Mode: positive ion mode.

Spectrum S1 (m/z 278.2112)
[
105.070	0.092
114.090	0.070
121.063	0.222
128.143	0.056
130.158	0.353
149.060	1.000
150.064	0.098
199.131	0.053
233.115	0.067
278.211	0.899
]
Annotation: By mass alone: 128.143 C8H18N+, 105.070 C8H9+. RT = 171 s

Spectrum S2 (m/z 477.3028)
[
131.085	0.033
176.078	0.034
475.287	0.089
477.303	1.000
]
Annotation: Tentative composition C32H37N4+. RT = 175 s

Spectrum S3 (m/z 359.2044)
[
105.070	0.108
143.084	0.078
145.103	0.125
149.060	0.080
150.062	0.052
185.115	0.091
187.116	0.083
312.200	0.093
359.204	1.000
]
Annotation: Tentative composition C14H27N6O5+. A better scan would help confirm this. RT = 176 s

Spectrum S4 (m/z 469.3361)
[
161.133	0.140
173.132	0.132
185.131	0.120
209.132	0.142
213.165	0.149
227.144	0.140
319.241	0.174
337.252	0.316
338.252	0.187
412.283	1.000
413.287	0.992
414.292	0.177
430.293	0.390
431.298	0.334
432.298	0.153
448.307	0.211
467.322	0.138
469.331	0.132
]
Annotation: Not annotated. RT = 181 s

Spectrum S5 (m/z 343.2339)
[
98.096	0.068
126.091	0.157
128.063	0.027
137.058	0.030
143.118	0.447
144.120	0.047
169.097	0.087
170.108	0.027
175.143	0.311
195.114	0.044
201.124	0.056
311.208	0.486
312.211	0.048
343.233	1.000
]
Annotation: Likely formula C16H30N4O4 ([M+H]+, ion C16H31N4O4+). (p = 0.87). RT = 182 s.
Annotated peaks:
  343.233: C16H31N4O4+ (precursor)
  311.208: C15H27N4O3+
  201.124: C9H17N2O3+
  169.097: C8H13N2O2+
  143.118: C7H15N2O+
  126.091: C7H12NO+
  98.096: C6H12N+
Ranked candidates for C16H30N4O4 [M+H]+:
  COC(=O)NCCCCCCNC(=O)NCCCCCCN=C=O (in silico), p=0.18
  none of these, p=0.82

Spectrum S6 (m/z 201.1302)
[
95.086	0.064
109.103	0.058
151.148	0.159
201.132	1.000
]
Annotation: Likely formula C11H20OS ([M+H]+, ion C11H21OS+). (p = 0.89). RT = 184 s.
Annotated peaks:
  201.132: C11H21OS+ (precursor)
  151.148: C11H19+
  95.086: C7H11+
Ranked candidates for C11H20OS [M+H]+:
  CC(C)C1(C(C)C)CS(=O)C12CC2, p=0.14
  CC1CSOC2CC(C)(C)CCC12, p=0.05
  2,5,6-trimethyl-2-sulfanyloxybicyclo[2.2.2]octane, CC1C2CCC(C1C)C(C)(OS)C2, p=0.04
  none of these, p=0.77

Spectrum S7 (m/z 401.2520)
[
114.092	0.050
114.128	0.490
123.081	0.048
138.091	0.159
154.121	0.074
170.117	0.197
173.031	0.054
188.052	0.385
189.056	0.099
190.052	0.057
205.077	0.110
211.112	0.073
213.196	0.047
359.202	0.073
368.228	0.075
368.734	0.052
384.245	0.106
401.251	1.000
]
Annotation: By mass alone: 123.081 C8H11O+, 114.128 C7H16N+, 114.092 C6H12NO+. RT = 185 s

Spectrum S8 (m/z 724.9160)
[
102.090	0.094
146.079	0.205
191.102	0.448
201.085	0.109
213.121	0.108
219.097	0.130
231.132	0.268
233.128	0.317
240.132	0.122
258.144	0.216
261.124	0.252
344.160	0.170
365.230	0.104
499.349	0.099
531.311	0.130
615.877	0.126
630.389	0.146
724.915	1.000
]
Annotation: Unknown. RT = 193 s

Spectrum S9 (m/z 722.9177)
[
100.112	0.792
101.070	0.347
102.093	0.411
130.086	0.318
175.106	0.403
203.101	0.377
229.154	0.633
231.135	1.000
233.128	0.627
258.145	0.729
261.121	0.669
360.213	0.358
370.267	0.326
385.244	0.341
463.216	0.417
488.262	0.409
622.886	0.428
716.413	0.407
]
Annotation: By mass alone: 101.070 C4H9N2O+, 100.112 C6H14N+. RT = 197 s

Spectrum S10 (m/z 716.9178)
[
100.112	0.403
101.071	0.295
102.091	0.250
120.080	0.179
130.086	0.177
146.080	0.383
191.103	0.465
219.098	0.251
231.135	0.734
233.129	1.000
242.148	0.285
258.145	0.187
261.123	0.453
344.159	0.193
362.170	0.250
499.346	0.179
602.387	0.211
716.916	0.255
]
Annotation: By mass alone: 120.080 C8H10N+, 101.071 C4H9N2O+, 100.112 C6H14N+. RT = 198 s

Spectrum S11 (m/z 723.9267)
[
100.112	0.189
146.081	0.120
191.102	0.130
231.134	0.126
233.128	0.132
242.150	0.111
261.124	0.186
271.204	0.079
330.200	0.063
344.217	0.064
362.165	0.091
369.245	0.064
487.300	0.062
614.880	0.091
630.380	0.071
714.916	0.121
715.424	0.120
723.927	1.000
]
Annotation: By mass alone: 146.081 C6H12NO3+, 100.112 C6H14N+. RT = 199 s

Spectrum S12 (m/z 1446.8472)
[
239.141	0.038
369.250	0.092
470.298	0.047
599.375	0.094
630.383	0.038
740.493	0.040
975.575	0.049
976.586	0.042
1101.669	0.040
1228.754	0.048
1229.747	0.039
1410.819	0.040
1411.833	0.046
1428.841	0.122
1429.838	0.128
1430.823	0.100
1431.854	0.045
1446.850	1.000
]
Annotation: [M+H]+ of C69H115N13O20; a weak lead is Trichormamide B, CCCCCCCC1CC(=O)NC(C(C)CC)C(=O)NC(C(O)C(C)C)C(=O)NC(CCO)C(=O)NC(C(O)C(C)C)C(=O)NC(CCC(N)=O)C(=O)N(C)C(C(C)CC)C(=O)NC(CO)C(=O)NC(C(C)O)C(=O)N2CCCC2C(=O)NC(Cc2ccc(O)cc2)C(=O)NC(C(C)O)C(=O)N1 or something close to it. (p = 0.58). RT = 201 s.
Annotated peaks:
  1446.850: C69H116N13O20+ (precursor)
  1430.823: C69H114N12O20+•
  1429.838: C69H115N13O19+•
  1428.841: C69H114N13O19+
  1411.833: C69H113N13O18+•
  1410.819: C69H112N13O18+
  239.141: C15H17N3+•
Ranked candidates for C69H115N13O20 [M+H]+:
  Trichormamide B, CCCCCCCC1CC(=O)NC(C(C)CC)C(=O)NC(C(O)C(C)C)C(=O)NC(CCO)C(=O)NC(C(O)C(C)C)C(=O)NC(CCC(N)=O)C(=O)N(C)C(C(C)CC)C(=O)NC(CO)C(=O)NC(C(C)O)C(=O)N2CCCC2C(=O)NC(Cc2ccc(O)cc2)C(=O)NC(C(C)O)C(=O)N1, p=0.21
  none of these, p=0.79

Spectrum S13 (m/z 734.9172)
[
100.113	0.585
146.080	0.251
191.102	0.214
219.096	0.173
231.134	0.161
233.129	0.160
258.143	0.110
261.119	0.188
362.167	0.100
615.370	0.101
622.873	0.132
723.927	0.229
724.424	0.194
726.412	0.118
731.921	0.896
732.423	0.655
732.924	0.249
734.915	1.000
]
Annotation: By mass alone: 146.080 C6H12NO3+, 100.113 C6H14N+. RT = 202 s

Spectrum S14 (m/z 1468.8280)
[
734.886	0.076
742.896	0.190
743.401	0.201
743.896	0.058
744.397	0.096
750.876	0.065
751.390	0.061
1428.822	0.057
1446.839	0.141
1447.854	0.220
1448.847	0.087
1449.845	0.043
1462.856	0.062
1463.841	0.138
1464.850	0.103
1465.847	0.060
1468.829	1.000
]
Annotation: Tentative composition C69H115N13NaO20+. Another ion of the same compound would help confirm this. RT = 202 s

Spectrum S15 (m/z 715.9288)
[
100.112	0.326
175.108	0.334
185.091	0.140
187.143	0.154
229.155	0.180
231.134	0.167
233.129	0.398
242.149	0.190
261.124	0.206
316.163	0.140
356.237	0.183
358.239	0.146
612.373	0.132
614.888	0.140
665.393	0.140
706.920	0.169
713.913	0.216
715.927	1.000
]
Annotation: By mass alone: 100.112 C6H14N+. RT = 205 s

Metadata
Organism or sample type: Cyanobacteria
Acquired on: maXis
Dataset: Cyanobacteria Plate 32 33 34
